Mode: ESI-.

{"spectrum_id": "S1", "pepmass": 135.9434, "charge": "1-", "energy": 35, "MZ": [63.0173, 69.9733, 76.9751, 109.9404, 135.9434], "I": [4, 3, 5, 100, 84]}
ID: Likely inorganic or metal-containing ion. Confidence 0.65. RT = 0.9 min

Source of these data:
Source: Mus musculus
Acquired on: Thermo Q Exactive Orbitrap
Sample: method: HILIC, polarity switching, 13C-glucose tracing; genotype: Akita (diabetic dam); material: placenta; chromatography: HILIC; SeQuant ZIC-HILIC (150 x 2.1mm,5um)
Dataset: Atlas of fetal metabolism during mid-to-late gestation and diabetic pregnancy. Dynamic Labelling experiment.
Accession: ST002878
